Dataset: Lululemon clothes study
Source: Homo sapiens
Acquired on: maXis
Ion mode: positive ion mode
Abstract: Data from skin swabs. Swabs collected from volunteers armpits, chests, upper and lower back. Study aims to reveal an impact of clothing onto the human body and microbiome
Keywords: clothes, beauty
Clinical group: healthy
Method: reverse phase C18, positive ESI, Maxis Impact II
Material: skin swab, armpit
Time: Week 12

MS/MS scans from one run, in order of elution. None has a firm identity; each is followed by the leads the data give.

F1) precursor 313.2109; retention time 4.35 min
strong (>30%): 313.213 [C16H29N2O4+ precursor] 147.077 [C5H11N2O3+] 130.051 [C5H8NO3+]
medium (5-30%): 129.067 [C5H9N2O2+] 149.062 [C9H9O2+] 296.182 167.142 [C11H19O+] 184.172 [C11H22NO+] 257.179 84.042 85.046 101.071 [C4H9N2O+] 148.081 129.854 85.029 [C4H5O2+] 132.059 269.230 109.097
weak (<5%): 110.101 212.206 213.106 91.057 168.153 268.191 [C15H26NO3+ loss of CH3NO] 107.086 [C8H11+] 151.150 295.200 [C16H27N2O3+ loss of H2O] 161.130 [C7H17N2O2+]
Call: Likely formula C16H28N2O4 ([M+H]+, ion C16H29N2O4+).

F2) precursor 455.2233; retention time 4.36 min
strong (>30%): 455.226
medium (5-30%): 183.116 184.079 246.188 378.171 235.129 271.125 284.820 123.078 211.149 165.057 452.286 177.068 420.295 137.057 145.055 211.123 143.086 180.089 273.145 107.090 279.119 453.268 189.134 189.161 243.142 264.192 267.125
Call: The ion is C21H36NaO9+. This ion alone may not settle the call.

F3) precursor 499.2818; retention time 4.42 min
strong (>30%): 499.283 [C25H43N2O6S+ precursor] 464.281
medium (5-30%): 171.117 [C13H15+] 285.223 483.352 465.284 105.068 303.230 179.046 [C8H7N2O3+] 321.245 165.095 [C7H17O2S+] 183.117 [C14H15+] 175.133 [C9H19O3+] 189.130 482.259 [C25H40NO6S+ loss of NH3] 483.318 162.023 [C5H8NO3S+] 304.237 298.212 421.247 262.237 [C14H32NO3+] 97.025 219.133 [C9H19N2O4+] 149.130 [C6H17N2O2+] 291.214 397.254 482.298 497.343
Call: Likely formula C25H42N2O6S ([M+H]+, ion C25H43N2O6S+). Class: Carboxylic acids and derivatives. A better scan would help confirm this.

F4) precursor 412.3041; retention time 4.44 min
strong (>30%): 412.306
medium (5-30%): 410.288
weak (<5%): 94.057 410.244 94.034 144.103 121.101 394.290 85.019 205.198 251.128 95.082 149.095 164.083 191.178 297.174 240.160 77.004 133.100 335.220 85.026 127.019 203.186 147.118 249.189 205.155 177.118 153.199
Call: Best ion formula, uncertain: C23H42NO5+.

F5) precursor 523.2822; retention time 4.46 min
strong (>30%): 523.283 [C25H44N2NaO6S+ precursor]
medium (5-30%): 521.312 197.132 345.245 346.245 506.260 [C25H41NNaO6S+ loss of NH3] 521.346 97.065 [C6H9O+] 239.146 211.150 145.103 327.225 233.149 179.043 162.021 173.095 180.048 [C9H10NOS+] 209.114 129.071 [C10H9+] 147.082 [C10H11O+] 176.147 [C9H22NS+] 150.013 171.082 215.105 221.152 467.932 143.123 170.107
Call: Best ion formula, uncertain: C25H44N2NaO6S+. This ion alone may not settle the call.

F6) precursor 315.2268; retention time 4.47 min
strong (>30%): 130.050 [C5H8NO3+] 315.227 [C16H31N2O4+ precursor] 149.061 [C9H9O2+]
medium (5-30%): 147.074 150.062 278.252 296.258 297.219 [C16H29N2O3+ loss of H2O] 128.060 95.086 [C7H11+] 144.067 [C6H10NO3+] 255.160 [C14H23O4+ loss of C2H8N2] 162.016 248.219 105.018 [C3H5O4+] 106.035 302.190 169.159 [C11H21O+] 186.188 216.093 279.196 101.070 [C4H9N2O+] 102.076 297.174 276.204 83.059 [C4H7N2+] 129.066 [C5H9N2O2+] 130.070
Call: Likely formula C16H30N2O4 ([M+H]+, ion C16H31N2O4+). A better scan would help confirm this.
Chance of each structure for C16H30N2O4 [M+H]+: 5-amino-5-oxo-2-(undecanoylamino)pentanoic acid, CCCCCCCCCCC(=O)NC(CCC(N)=O)C(=O)O (26%); none of these (74%)

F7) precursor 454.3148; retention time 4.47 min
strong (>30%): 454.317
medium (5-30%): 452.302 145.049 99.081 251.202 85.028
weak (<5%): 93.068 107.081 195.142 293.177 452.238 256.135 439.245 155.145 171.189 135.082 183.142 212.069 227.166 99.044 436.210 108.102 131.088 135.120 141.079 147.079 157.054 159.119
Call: By mass alone: 155.145 C10H19O+.

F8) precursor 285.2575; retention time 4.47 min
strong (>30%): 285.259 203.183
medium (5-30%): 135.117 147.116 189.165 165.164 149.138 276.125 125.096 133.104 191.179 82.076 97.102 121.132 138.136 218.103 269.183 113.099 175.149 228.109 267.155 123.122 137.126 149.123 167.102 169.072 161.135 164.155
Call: Best ion formula, uncertain: C21H33+. A better scan would help confirm this.

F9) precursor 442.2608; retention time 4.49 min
strong (>30%): 442.263 [C23H40NO5S+ precursor]
medium (5-30%): 303.233 321.243 285.222 171.117 [C13H15+] 304.239 189.125 117.070 [C9H9+] 159.116 [C12H15+] 201.163 [C15H21+] 131.084 [C10H11+] 267.214 [C17H31S+] 147.082 [C10H11O+] 169.097 207.137 [C13H19O2+] 219.137 [C14H19O2+]
weak (<5%): 149.093 197.133 [C15H17+] 107.087 [C8H11+] 172.121 211.145 173.097 [C12H13O+] 187.151 [C11H23S+] 161.137 [C9H21S+] 261.214 165.092 [C10H13O2+] 219.174 [C15H23O+] 147.121 [C8H19S+]
Call: Likely formula C23H39NO5S ([M+H]+, ion C23H40NO5S+). A better scan would help confirm this.

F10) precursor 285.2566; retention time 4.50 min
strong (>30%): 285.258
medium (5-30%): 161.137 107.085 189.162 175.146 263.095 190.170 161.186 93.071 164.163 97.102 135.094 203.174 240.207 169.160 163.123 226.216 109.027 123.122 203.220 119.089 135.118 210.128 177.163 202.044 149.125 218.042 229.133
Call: Best ion formula, uncertain: C21H33+.

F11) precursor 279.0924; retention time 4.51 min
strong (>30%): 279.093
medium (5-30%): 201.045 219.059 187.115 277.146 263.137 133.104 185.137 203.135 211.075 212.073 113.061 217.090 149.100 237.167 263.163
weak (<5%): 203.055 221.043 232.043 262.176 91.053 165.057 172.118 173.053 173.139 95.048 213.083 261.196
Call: The ion is C18H16OP+. A better scan would help confirm this.

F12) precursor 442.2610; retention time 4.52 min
strong (>30%): 442.267 [C23H40NO5S+ precursor] 321.242 [C20H33O3+] 303.226
medium (5-30%): 209.116 [C12H17O3+] 425.257 440.225 399.221 [C21H35O5S+ loss of C2H5N] 147.079 [C10H11O+] 169.085 [C9H13O3+] 253.161 [C15H25OS+] 105.076 173.136 [C10H21S+] 221.188 [C15H25O+] 427.231 205.158 [C14H21O+] 255.133 314.238 387.228 95.050 [C6H7O+] 187.068 217.147 255.041 305.203 331.234 363.223 145.101 [C11H13+] 232.167 328.165
Call: Likely formula C23H39NO5S ([M+H]+, ion C23H40NO5S+). A better scan would help confirm this.

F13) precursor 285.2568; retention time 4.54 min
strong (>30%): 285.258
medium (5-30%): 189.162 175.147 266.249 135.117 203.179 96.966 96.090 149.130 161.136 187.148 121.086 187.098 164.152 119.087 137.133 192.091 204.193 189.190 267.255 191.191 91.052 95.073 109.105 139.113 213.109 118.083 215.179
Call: Best ion formula, uncertain: C21H33+. A better scan would help confirm this.

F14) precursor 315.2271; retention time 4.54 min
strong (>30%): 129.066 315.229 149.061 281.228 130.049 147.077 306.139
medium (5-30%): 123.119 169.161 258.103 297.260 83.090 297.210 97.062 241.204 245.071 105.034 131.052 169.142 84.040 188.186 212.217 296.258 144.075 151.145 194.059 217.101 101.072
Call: Best ion formula, uncertain: C16H31N2O4+. A better scan would help confirm this.

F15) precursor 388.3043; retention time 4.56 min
strong (>30%): 388.305 [C21H42NO5+ precursor] 386.289
medium (5-30%): 85.028 [C4H5O2+] 209.189 [C14H25O+] 311.219 [C18H31O4+ loss of C3H11NO]
weak (<5%): 191.177 [C14H23+] 227.200 [C14H27O2+] 121.101 [C9H13+] 144.102 [C7H14NO2+] 227.126 309.202 103.033 135.118 [C10H15+] 312.221 234.121 107.085 [C8H11+] 184.192 111.079 163.112 [C11H15O+] 255.167 93.068 [C7H9+] 99.042 127.109 190.172 95.087 [C7H11+] 113.101 153.128 [C10H17O+] 229.175
Call: Best ion formula, uncertain: C21H42NO5+. A better scan would help confirm this.

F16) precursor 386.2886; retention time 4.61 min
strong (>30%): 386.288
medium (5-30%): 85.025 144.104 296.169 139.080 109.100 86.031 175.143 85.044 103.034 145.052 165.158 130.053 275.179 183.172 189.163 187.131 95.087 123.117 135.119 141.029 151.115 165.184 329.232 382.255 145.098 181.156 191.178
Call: By mass alone: 135.119 C10H15+, 95.087 C7H11+.

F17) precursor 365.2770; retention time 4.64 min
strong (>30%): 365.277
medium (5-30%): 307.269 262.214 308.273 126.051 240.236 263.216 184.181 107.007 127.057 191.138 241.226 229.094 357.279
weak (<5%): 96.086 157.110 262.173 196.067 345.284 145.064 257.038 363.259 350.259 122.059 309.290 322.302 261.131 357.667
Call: Lauramidopropyl betaine, CCCCCCCCCCCC(=O)NCCC[N+](C)(C)CC(=O)[O-] or a close isomer (C19H38N2O3, [M+Na]+).

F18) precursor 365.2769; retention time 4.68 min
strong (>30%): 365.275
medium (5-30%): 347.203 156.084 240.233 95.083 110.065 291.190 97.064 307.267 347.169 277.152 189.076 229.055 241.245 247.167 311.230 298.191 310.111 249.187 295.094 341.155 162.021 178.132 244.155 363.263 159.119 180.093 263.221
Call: Best ion formula, uncertain: C19H38N2NaO3+. A better scan would help confirm this.

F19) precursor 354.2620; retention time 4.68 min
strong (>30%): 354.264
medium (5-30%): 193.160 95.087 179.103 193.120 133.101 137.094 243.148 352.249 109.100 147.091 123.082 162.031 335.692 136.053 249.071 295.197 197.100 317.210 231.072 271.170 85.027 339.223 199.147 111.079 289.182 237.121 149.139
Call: Best ion formula, uncertain: C20H36NO4+. A better scan would help confirm this.
